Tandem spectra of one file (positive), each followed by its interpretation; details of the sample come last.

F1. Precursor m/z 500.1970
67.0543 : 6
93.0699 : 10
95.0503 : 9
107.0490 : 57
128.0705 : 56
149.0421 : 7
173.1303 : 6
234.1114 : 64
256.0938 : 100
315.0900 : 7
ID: Reads as metal adduct ion. Retention 360 s.

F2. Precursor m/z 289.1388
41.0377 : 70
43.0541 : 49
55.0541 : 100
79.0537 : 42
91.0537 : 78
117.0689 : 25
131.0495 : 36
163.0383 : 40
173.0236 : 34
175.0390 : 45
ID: By mass alone: 91.0537 C7H7+, 79.0537 C6H7+, 55.0541 C4H7+, 43.0541 C3H7+, 41.0377 C3H5+. Candidate ion formulas, none certain: C12H21N2O6+, score 0.43. Retention 361 s.

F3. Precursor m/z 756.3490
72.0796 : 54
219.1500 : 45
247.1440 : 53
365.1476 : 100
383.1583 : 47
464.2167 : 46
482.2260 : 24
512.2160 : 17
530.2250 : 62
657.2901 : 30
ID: By mass alone: 72.0796 C4H10N+. Candidate ion formulas, none certain: C43H54N3O5S2+, score 0.17. Retention 362 s.

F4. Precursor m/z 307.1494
41.0378 : 20 C3H5+
55.0541 : 79 C4H7+
69.0697 : 28 C5H9+
91.0540 : 22 C7H7+
163.0391 : 34 C9H7O3+
173.0234 : 29
175.0392 : 100
187.0389 : 64
191.0333 : 24
201.0546 : 28
ID: Ion formula probably C15H24NaO5+. The call may need more than this one scan. Retention 362 s.

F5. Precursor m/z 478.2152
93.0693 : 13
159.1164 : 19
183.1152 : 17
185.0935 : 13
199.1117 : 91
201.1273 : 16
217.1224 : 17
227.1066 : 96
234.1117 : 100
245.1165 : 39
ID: By mass alone: 159.1164 C12H15+, 93.0693 C7H9+. Retention 363 s.

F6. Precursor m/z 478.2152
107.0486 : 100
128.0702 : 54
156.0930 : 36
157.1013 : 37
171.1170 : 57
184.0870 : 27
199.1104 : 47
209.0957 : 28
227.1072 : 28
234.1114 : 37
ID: By mass alone: 171.1170 C13H15+, 157.1013 C12H13+. Candidate ion formulas, none certain: C27H32N3O3S+, score 0.09. Retention 363 s.

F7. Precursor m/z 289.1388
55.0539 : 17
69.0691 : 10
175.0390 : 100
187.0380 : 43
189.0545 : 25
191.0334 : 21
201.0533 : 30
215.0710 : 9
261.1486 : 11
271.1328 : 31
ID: By mass alone: 69.0691 C5H9+, 55.0539 C4H7+. Retention 364 s.

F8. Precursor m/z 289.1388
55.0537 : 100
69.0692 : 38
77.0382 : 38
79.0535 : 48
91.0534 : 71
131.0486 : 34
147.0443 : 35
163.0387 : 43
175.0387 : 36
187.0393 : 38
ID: By mass alone: 91.0534 C7H7+, 79.0535 C6H7+, 77.0382 C6H5+, 69.0692 C5H9+, 55.0537 C4H7+. Candidate ion formulas, none certain: C12H21N2O6+, score 0.43. Retention 364 s.

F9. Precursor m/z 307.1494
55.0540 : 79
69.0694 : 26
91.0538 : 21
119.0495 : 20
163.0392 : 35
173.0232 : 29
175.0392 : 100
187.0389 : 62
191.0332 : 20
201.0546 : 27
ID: By mass alone: 91.0538 C7H7+, 69.0694 C5H9+, 55.0540 C4H7+. Retention 364 s.

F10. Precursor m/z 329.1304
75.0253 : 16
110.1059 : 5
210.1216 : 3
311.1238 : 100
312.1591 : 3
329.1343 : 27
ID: Ion formula probably C18H21N2O2S+. A better scan would help confirm this. Retention 365 s.

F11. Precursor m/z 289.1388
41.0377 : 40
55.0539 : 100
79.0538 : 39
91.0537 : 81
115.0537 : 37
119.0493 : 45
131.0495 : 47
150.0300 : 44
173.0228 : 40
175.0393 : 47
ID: By mass alone: 91.0537 C7H7+, 79.0538 C6H7+, 55.0539 C4H7+, 41.0377 C3H5+. Retention 366 s.

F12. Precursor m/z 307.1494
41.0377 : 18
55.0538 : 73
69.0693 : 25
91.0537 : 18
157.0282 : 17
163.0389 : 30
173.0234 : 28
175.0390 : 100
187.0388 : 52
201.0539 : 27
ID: By mass alone: 91.0537 C7H7+, 69.0693 C5H9+, 55.0538 C4H7+, 41.0377 C3H5+. Retention 367 s.

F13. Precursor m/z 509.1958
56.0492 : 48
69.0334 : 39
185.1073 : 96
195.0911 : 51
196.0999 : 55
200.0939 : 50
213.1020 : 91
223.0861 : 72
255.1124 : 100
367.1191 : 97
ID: By mass alone: 56.0492 C3H6N+. Retention 367 s.

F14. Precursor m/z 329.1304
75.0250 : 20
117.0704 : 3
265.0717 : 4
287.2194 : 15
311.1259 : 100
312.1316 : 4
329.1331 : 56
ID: Ion formula probably C18H21N2O2S+. A better scan would help confirm this. Some main peaks are unassigned, so the spectrum may be mixed. Retention 367 s.

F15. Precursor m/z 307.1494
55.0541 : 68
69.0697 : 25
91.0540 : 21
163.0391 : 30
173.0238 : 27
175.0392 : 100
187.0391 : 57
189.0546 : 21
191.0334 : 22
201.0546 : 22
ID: Ion formula probably C15H24NaO5+. The call may need more than this one scan. Retention 368 s.

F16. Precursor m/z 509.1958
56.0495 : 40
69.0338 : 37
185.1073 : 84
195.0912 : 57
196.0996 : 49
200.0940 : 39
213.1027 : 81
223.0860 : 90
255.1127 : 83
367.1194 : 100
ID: By mass alone: 69.0338 C4H5O+, 56.0495 C3H6N+. Retention 368 s.

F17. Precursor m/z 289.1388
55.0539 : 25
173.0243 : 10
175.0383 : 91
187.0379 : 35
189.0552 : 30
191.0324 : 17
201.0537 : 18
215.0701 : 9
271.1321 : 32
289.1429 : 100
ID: By mass alone: 55.0539 C4H7+. Retention 369 s.

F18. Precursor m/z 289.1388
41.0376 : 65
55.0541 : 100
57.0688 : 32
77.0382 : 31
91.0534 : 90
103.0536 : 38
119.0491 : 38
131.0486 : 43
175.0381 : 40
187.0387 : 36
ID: By mass alone: 103.0536 C8H7+, 91.0534 C7H7+, 77.0382 C6H5+, 57.0688 C4H9+, 55.0541 C4H7+, 41.0376 C3H5+. Candidate ion formulas, none certain: C12H21N2O6+, score 0.50. Retention 369 s.

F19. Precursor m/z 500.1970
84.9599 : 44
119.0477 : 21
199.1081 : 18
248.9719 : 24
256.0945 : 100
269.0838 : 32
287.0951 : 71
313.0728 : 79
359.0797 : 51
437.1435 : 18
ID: No confident match or formula. Retention 369 s.

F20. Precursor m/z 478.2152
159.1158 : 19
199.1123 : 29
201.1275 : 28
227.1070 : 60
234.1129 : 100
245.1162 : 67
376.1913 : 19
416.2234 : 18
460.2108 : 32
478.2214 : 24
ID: By mass alone: 159.1158 C12H15+. Retention 369 s.

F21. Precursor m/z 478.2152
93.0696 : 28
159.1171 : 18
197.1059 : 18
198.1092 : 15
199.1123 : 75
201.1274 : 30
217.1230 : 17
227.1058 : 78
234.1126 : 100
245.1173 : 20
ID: By mass alone: 159.1171 C12H15+, 93.0696 C7H9+. Candidate ion formulas, none certain: C23H32N3O8+, score 0.19. Retention 369 s.

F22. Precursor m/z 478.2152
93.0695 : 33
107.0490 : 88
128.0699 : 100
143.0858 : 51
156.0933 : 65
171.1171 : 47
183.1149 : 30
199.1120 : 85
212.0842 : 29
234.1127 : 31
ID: By mass alone: 171.1171 C13H15+, 143.0858 C11H11+, 93.0695 C7H9+. Retention 370 s.

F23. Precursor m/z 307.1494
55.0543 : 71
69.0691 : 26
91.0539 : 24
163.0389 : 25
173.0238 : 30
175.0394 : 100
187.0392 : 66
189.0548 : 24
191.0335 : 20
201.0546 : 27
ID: By mass alone: 91.0539 C7H7+, 69.0691 C5H9+, 55.0543 C4H7+. Retention 370 s.

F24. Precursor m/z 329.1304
75.0258 : 12 C3H7S+
201.0045 : 6
225.0779 : 7
273.1244 : 3
285.1332 : 17
285.2493 : 3
311.1216 : 100 C18H19N2OS+ loss of H2O
312.1217 : 4
329.1343 : 35 C18H21N2O2S+ precursor
ID: Ion formula probably C18H21N2O2S+. Retention 371 s.

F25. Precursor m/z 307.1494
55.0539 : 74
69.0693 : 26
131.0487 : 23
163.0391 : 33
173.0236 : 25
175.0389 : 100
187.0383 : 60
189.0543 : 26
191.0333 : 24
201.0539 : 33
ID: By mass alone: 69.0693 C5H9+, 55.0539 C4H7+. Retention 371 s.

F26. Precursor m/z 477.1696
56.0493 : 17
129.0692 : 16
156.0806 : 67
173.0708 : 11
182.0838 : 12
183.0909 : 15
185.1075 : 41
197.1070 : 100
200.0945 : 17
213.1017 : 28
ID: Reads as calcium adduct ion (CaC13H33N4O12+). Retention 372 s.

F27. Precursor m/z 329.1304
75.0264 : 14 C3H7S+
86.0960 : 5 C5H12N+
132.9725 : 11
155.0332 : 7
286.2247 : 2
287.2252 : 8
301.0651 : 3
302.0743 : 14
311.1219 : 100 C18H19N2OS+ loss of H2O
329.1317 : 21 C18H21N2O2S+ precursor
ID: Ion formula probably C18H21N2O2S+. A better scan would help confirm this. Retention 372 s.

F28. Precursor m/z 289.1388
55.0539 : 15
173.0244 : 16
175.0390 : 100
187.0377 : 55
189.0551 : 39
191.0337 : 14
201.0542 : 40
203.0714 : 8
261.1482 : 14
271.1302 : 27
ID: By mass alone: 55.0539 C4H7+. Retention 373 s.

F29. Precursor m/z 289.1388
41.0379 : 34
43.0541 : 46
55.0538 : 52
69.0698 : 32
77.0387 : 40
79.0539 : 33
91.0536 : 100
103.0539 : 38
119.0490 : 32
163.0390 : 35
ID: By mass alone: 103.0539 C8H7+, 91.0536 C7H7+, 79.0539 C6H7+, 77.0387 C6H5+, 69.0698 C5H9+, 55.0538 C4H7+, 43.0541 C3H7+, 41.0379 C3H5+. Candidate ion formulas, none certain: C12H21N2O6+, score 0.42. Retention 373 s.

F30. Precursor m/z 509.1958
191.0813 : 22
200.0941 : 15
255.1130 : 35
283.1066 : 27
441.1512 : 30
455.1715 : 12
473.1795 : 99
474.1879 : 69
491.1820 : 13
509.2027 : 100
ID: Candidate ion formulas, none certain: C27H27F2N4O4+, score 0.24. Retention 373 s.

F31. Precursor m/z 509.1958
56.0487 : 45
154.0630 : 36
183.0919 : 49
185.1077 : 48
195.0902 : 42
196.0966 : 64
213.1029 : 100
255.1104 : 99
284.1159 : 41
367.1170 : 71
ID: By mass alone: 56.0487 C3H6N+. Retention 373 s.

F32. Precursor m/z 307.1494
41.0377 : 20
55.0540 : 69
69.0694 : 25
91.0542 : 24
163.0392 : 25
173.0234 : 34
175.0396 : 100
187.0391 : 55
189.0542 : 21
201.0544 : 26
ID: Ion formula probably C15H24NaO5+. The call may need more than this one scan. Retention 374 s.

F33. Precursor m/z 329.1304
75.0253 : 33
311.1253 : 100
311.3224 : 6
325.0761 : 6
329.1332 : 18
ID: Ion formula probably C18H21N2O2S+. A better scan would help confirm this. Some main peaks are unassigned, so the spectrum may be mixed. Retention 374 s.

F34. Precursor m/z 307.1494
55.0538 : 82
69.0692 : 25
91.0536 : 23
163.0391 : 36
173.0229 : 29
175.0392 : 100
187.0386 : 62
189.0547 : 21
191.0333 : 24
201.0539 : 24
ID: By mass alone: 91.0536 C7H7+, 69.0692 C5H9+, 55.0538 C4H7+. Retention 375 s.

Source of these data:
Sample origin: Penicillium atrosanguineum
Mass spectrometer: 6545 Q-TOF LC/MS
Preparation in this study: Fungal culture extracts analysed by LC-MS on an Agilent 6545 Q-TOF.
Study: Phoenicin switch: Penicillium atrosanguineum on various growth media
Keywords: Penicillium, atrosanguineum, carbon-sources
